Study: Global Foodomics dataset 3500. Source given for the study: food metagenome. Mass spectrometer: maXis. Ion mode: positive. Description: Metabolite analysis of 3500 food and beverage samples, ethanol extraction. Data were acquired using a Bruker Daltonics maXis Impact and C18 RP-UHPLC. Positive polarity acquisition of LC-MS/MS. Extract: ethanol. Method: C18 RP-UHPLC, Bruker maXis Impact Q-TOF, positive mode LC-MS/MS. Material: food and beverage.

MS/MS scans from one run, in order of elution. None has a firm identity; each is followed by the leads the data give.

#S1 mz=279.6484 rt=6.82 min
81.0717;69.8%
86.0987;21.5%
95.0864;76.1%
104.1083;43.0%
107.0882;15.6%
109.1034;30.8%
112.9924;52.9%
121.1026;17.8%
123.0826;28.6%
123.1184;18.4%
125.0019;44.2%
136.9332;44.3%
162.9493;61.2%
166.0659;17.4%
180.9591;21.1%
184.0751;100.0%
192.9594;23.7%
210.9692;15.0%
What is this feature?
Likely inorganic or metal-containing ion. A better scan would help confirm this. Confidence 0.78.

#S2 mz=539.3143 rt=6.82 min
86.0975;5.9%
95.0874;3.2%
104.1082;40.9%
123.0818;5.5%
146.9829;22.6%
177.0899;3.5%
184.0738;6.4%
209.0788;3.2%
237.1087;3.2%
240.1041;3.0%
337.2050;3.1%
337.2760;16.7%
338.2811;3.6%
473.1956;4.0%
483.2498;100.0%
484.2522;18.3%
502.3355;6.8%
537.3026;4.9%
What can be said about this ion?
By mass alone: 104.1082 C5H14NO+, 86.0975 C5H12N+.

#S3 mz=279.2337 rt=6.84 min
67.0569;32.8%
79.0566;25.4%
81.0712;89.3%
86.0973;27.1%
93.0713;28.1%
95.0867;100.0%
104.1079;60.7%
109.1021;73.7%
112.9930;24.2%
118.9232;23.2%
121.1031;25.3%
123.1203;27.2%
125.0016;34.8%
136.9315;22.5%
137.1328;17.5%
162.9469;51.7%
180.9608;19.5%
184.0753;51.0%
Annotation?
By mass alone: 109.1021 C8H13+, 95.0867 C7H11+, 93.0713 C7H9+, 86.0973 C5H12N+, 81.0712 C6H9+.

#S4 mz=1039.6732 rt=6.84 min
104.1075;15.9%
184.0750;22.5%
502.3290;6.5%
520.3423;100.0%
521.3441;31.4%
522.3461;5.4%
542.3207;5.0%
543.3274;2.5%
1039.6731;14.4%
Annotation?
Fragments: 184.0750 C5H15NO4P+, 104.1075 C5H14NO+. Best ion formula, uncertain: C52H101N2O14P2+. Some main peaks are unassigned, so the spectrum may be mixed.

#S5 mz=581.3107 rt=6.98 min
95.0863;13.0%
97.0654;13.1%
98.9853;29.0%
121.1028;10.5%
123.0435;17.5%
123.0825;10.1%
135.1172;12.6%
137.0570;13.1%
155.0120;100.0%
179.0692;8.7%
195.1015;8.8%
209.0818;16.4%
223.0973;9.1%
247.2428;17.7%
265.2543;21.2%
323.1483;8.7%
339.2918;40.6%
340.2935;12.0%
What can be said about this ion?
Tentatively the lipid LPI 18:1 (C27H51O12P, [M+H-H2O]+). Confidence 0.59.

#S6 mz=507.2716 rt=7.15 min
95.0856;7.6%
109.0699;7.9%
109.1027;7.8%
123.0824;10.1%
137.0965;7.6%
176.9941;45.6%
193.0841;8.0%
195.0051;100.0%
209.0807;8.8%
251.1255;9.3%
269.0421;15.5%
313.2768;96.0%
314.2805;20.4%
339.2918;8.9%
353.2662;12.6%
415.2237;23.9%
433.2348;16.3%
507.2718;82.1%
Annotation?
Likely the lipid LPG 16:0 (C22H45O9P, [M+Na]+). Confidence 0.73.

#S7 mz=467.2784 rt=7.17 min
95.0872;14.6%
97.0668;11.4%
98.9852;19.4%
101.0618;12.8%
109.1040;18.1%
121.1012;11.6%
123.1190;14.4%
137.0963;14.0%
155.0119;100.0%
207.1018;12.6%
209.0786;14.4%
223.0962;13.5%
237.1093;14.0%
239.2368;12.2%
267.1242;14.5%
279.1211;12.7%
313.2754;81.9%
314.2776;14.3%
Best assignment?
Best ion formula, uncertain: C22H44O8P+. This ion alone may not settle the call. Confidence 0.73.

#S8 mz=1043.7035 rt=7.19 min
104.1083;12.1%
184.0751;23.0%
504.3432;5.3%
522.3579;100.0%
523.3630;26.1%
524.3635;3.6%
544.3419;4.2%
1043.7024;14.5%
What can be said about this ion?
Ion formula C52H105N2O14P2+; adduct and structure open. Some main peaks are unassigned, so the spectrum may be mixed.
